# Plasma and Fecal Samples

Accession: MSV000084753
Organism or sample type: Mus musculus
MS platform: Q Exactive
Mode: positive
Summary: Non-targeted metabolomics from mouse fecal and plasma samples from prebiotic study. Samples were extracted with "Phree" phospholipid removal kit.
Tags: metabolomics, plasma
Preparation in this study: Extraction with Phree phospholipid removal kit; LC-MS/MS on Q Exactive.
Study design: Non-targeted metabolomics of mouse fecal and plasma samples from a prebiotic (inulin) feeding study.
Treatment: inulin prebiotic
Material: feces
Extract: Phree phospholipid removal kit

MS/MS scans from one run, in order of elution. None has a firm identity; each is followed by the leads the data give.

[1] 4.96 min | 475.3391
strong (>30%): 84.0815 [C5H10N+] 130.0866 [C6H12NO2+] 293.2113 147.1130 [C6H15N2O2+] 475.3386 [C24H47N2O7+ (precursor)] 259.2019 [C13H27N2O3+]
medium (5-30%): 151.1120 [C10H15O+] 129.1026 [C6H13N2O+] 457.3283 [C24H45N2O6+ (loss of H2O)] 139.1120 [C9H15O+]
Call: Best ion formula, uncertain: C24H47N2O7+. (p = 0.59)

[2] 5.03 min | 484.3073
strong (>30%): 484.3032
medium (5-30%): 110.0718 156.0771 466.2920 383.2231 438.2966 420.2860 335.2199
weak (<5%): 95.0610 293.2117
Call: Fragments with one fitting formula: 156.0771 C6H10N3O2+, 95.0610 C5H7N2+.

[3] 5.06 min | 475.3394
strong (>30%): 84.0815 [C5H10N+] 130.0866 [C6H12NO2+] 293.2114 343.2233 [C17H31N2O5+ (loss of C7H16O2)] 475.3401 [C24H47N2O7+ (precursor)] 271.2019 [C14H27N2O3+] 189.1237 [C8H17N2O3+] 147.1130 [C6H15N2O2+] 311.2221 [C18H31O4+ (loss of C6H16N2O3)]
medium (5-30%): 128.0710 [C6H10NO2+]
Call: Best ion formula, uncertain: C24H47N2O7+. (p = 0.59)

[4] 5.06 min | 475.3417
strong (>30%): 84.0815 [C5H10N+] 293.2113 130.0866 [C6H12NO2+] 343.2232 [C17H31N2O5+ (loss of C7H16O2)] 475.3396 [C24H47N2O7+ (precursor)] 311.2220 [C18H31O4+ (loss of C6H16N2O3)] 189.1238 [C8H17N2O3+] 147.1130 [C6H15N2O2+] 271.2018 [C14H27N2O3+] 139.1120 [C9H15O+]
Call: Best ion formula, uncertain: C24H47N2O7+. (p = 0.59)

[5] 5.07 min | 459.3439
strong (>30%): 84.0815 [C5H10N+] 130.0866 [C6H12NO2+] 147.1130 [C6H15N2O2+] 459.3402 [C24H47N2O6+ (precursor)] 341.2438 [C18H33N2O4+ (loss of C6H14O2)]
medium (5-30%): 269.2225 [C15H29N2O2+ (loss of C9H18O4)] 423.3233 [C24H43N2O4+ (loss of 2 H2O)] 129.1025 [C6H13N2O+] 441.3356 [C24H45N2O5+ (loss of H2O)] 128.0710 [C6H10NO2+]
Call: Ion C24H47N2O6+, likely [M+H]+ of C24H46N2O6; structure open. (p = 0.74)

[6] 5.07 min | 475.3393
strong (>30%): 293.2112 84.0814 [C5H10N+] 343.2230 [C17H31N2O5+ (loss of C7H16O2)] 311.2218 [C18H31O4+ (loss of C6H16N2O3)] 130.0865 [C6H12NO2+] 139.1119 [C9H15O+] 189.1236 [C8H17N2O3+] 475.3386 [C24H47N2O7+ (precursor)] 147.1129 [C6H15N2O2+]
medium (5-30%): 173.1172 [C9H17O3+]
Call: Best ion formula, uncertain: C24H47N2O7+. (p = 0.59)

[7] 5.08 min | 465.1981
strong (>30%): 465.1980 [C24H30N2NaO6+ (precursor)]
medium (5-30%): 263.0817 [C16H11N2O2+] 309.0872 [C17H13N2O4+ (loss of C7H17NaO2)] 281.0924 [C16H13N2O3+ (loss of C8H17NaO3)] 112.0874
weak (<5%): 405.1564 [C22H24NNaO5+•] 291.0767 308.1029 [C17H17NaO4+•] 333.0986 [C18H16NNaO4+•] 247.0872 [C16H11N2O+]
Call: Ion C24H30N2NaO6+, likely [M+Na]+ of C24H30N2O6; structure open. Likely class: Cinnamic acids and derivatives. Another ion of the same compound would help confirm this. (p = 0.81)

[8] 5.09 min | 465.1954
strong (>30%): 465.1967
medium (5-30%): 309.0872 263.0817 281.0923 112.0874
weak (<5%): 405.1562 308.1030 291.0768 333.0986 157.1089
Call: Not annotated.

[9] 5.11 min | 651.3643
strong (>30%): 264.1232 [C14H18NO4+] 405.2023 [C21H29N2O6+] 341.1864 [C20H25N2O3+] 311.1756 [C19H23N2O2+] 116.0710 [C5H10NO2+]
medium (5-30%): 377.2076 [C20H29N2O5+] 86.0971 [C5H12N+] 282.1337 [C14H20NO5+] 359.1967 [C20H27N2O4+] 369.1811 [C21H25N2O4+]
Call: Ion C32H51N4O10+, likely [M+H]+ of C32H50N4O10; structure open. (p = 0.88)

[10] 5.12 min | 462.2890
strong (>30%): 150.0585 [C5H12NO2S+] 133.0320 [C5H9O2S+] 104.0533 [C4H10NS+]
medium (5-30%): 125.0964 [C8H13O+] 102.0555 [C4H8NO2+]
weak (<5%): 97.1017 [C7H13+] 189.1123 [C9H17O4+]
Call: Best ion formula, uncertain: C23H44NO6S+. (p = 0.72)

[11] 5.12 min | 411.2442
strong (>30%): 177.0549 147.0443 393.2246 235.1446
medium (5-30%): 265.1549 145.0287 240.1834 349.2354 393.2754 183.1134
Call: Not annotated.

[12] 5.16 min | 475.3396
strong (>30%): 293.2113 271.2019 [C14H27N2O3+] 311.2220 [C18H31O4+ (loss of C6H16N2O3)] 84.0815 [C5H10N+] 130.0865 [C6H12NO2+] 211.1331 [C12H19O3+] 147.1129 [C6H15N2O2+] 475.3384 [C24H47N2O7+ (precursor)] 189.1241 [C8H17N2O3+]
medium (5-30%): 343.2232 [C17H31N2O5+ (loss of C7H16O2)]
Call: Best ion formula, uncertain: C24H47N2O7+. (p = 0.59)

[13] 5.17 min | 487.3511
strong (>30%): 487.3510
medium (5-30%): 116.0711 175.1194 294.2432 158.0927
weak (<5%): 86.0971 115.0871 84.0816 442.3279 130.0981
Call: Fragments with one fitting formula: 158.0927 C6H12N3O2+, 116.0711 C5H10NO2+, 115.0871 C5H11N2O+, 86.0971 C5H12N+, 84.0816 C5H10N+. Often a marker: 86.0971 (leucine or isoleucine immonium), 84.0816 (lysine or pipecolate immonium); isomers are possible. Candidate ion formulas, none certain: C24H47N4O6+ 0.35.

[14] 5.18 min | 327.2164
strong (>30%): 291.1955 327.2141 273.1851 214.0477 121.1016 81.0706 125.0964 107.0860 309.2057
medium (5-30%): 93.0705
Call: Precursor loses H2O to 309.2057, 2 H2O to 291.1955, 3 H2O to 273.1851. Fragments with one fitting formula: 125.0964 C8H13O+, 121.1016 C9H13+, 107.0860 C8H11+, 93.0705 C7H9+, 81.0706 C6H9+.

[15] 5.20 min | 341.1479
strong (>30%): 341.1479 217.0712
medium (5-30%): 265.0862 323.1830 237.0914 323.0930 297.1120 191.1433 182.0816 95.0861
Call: Fragments with one fitting formula: 95.0861 C7H11+.
